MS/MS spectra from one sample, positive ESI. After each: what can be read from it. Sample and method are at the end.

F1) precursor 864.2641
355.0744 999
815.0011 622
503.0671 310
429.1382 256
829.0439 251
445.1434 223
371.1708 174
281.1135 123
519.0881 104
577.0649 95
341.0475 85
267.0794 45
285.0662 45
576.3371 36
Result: Likely siloxane background ion. This scan alone may not settle the call. Eluted at 1125 s.

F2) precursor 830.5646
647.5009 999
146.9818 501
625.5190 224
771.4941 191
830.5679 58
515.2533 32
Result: C46H82NNaO8P+; most likely C46H82NO8P as [M+Na]+. No structure assigned. Likely class: Glycerophospholipids. Eluted at 1128 s.
Annotated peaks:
- 146.9818 C2H5NaO4P+
- 771.4941 C43H73NaO8P+ (C3H9N lost)
- 830.5679 C46H82NNaO8P+ precursor

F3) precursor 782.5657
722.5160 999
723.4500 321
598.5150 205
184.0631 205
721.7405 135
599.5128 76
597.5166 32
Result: Tentative composition C44H81NO8P+. This scan alone may not settle the call. Eluted at 1143 s.

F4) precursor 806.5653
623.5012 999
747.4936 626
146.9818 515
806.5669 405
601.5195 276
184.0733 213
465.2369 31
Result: Likely the lipid PC 36:3 (C44H82NO8P, [M+Na]+). Eluted at 1153 s.
Annotated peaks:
- 146.9818 C2H5NaO4P+
- 601.5195 C39H69O4+
- 747.4936 C41H73NaO8P+ (C3H9N lost)
- 806.5669 C44H82NNaO8P+ precursor

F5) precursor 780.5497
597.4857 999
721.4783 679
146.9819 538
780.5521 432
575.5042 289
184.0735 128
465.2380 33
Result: C42H80NNaO8P+; most likely C42H80NO8P as [M+Na]+. No structure assigned. Likely class: Glycerophospholipids. Eluted at 1156 s.
Annotated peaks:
- 146.9819 C2H5NaO4P+
- 575.5042 C37H67O4+
- 721.4783 C39H71NaO8P+ (C3H9N lost)
- 780.5521 C42H80NNaO8P+ precursor

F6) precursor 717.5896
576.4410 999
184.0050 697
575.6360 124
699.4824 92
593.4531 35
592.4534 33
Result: A weak lead: SM 35:1;O2, C40H81N2O6P, [M+H]+. This scan alone may not settle the call. Eluted at 1158 s.
Annotated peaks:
- 576.4410 C31H63NO6P+

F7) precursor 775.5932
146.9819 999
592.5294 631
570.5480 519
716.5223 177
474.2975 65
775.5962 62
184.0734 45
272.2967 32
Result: Tentative composition C42H84N2O8P+. Likely class: Glycerophospholipids. This scan alone may not settle the call. Eluted at 1162 s.
Annotated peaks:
- 184.0734 C5H15NO4P+
- 474.2975 C24H45NO6P+
- 592.5294 C37H70NO4+
- 716.5223 C39H75NO8P+ (C3H9N lost)
- 775.5962 C42H84N2O8P+ precursor

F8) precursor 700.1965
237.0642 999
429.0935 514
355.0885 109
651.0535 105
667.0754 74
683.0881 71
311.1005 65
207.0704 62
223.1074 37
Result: Likely siloxane background ion. This scan alone may not settle the call. Eluted at 1164 s.

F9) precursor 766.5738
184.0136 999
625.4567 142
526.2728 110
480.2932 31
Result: Likely the lipid PC 36:3 (C44H82NO8P, [M+H-H2O]+). Eluted at 1174 s.
Annotated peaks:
- 625.4567 C36H66O6P+

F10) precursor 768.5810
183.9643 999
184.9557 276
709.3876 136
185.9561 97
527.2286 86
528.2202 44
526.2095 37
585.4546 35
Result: A weak lead: PC 36:3, C44H82NO8P, [M+H-H2O]+. What was isolated is the M+2 isotope of that ion. Eluted at 1176 s.

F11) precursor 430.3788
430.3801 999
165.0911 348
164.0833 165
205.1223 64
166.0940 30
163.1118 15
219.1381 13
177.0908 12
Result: Formula: undetermined. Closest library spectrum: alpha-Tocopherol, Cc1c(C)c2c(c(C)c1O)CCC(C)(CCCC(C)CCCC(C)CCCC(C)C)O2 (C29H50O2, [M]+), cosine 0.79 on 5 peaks; too weak to name it. Eluted at 1182 s.

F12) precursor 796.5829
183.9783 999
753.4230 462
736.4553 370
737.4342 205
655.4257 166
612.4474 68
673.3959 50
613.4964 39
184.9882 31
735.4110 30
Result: Tentative composition C45H83NO8P+. This scan alone may not settle the call. Eluted at 1189 s.

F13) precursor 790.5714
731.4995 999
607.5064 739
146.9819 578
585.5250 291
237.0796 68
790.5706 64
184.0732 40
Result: C44H82NNaO7P+; most likely C44H82NO7P as [M+Na]+. No structure assigned. Likely class: Glycerophospholipids. Eluted at 1197 s.
Annotated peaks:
- 146.9819 C2H5NaO4P+
- 585.5250 C39H69O3+
- 731.4995 C41H73NaO7P+ (C3H9N lost)
- 790.5706 C44H82NNaO7P+ precursor

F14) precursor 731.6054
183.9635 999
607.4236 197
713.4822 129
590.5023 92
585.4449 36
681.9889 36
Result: Tentative composition C41H84N2O6P+. Some main peaks are unassigned, so the spectrum may be mixed. Eluted at 1202 s.

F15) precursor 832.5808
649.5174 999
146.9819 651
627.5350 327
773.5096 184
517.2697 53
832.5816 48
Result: A weak lead: PC 38:4, C46H84NO8P, [M+Na]+. Eluted at 1202 s.
Annotated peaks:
- 146.9819 C2H5NaO4P+
- 517.2697 C27H43NaO6P+
- 627.5350 C41H71O4+
- 773.5096 C43H75NaO8P+ (C3H9N lost)
- 832.5816 C46H84NNaO8P+ precursor

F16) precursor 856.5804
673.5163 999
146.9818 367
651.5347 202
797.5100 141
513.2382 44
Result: A weak lead: PC 40:6, C48H84NO8P, [M+Na]+. Eluted at 1208 s.
Annotated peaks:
- 146.9818 C2H5NaO4P+
- 513.2382 C27H39NaO6P+
- 797.5100 C45H75NaO8P+ (C3H9N lost)

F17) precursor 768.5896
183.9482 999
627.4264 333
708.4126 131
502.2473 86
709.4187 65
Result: Tentative composition C44H83NO7P+. Some main peaks are unassigned, so the spectrum may be mixed. Eluted at 1208 s.

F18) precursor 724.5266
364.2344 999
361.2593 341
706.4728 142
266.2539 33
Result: Tentative composition C41H75NO7P+. Eluted at 1208 s.

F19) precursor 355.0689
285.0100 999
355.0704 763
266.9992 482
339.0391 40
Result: Likely siloxane background ion. Eluted at 1214 s.

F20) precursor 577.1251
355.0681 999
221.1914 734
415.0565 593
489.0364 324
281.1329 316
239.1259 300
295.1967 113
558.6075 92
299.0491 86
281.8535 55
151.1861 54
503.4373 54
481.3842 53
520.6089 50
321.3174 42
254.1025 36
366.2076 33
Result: Likely siloxane background ion. This scan alone may not settle the call. Eluted at 1218 s.

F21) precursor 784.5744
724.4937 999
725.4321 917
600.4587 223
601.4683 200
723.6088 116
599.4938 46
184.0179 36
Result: Tentative composition C42H82NNaO8P+. What was isolated is the M+2 isotope of that ion. Eluted at 1228 s.

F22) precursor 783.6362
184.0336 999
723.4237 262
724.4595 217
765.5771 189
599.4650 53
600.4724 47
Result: Ion formula C45H88N2O6P+; adduct and structure open. This scan alone may not settle the call. Some main peaks are unassigned, so the spectrum may be mixed. Eluted at 1242 s.

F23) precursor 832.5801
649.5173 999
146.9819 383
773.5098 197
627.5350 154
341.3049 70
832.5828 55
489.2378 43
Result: A weak lead: PC 38:4, C46H84NO8P, [M+Na]+. Eluted at 1245 s.
Annotated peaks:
- 146.9819 C2H5NaO4P+
- 341.3049 C21H41O3+
- 489.2378 C25H39NaO6P+
- 627.5350 C41H71O4+
- 773.5098 C43H75NaO8P+ (C3H9N lost)
- 832.5828 C46H84NNaO8P+ precursor

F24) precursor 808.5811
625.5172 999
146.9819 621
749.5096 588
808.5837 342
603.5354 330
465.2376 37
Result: Tentative composition C44H84NNaO8P+. Likely class: Glycerophospholipids. Eluted at 1246 s.
Annotated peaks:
- 146.9819 C2H5NaO4P+
- 603.5354 C39H71O4+
- 749.5096 C41H75NaO8P+ (C3H9N lost)
- 808.5837 C44H84NNaO8P+ precursor

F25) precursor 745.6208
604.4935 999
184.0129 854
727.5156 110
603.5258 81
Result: Tentative composition C42H86N2O6P+. Eluted at 1255 s.

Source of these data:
Sample origin: Homo sapiens
Mass spectrometer: LTQ Velos ETD
Method: LC-MS/MS lipidomics positive mode
Clinical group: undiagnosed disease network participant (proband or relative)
Material: blood plasma
Study: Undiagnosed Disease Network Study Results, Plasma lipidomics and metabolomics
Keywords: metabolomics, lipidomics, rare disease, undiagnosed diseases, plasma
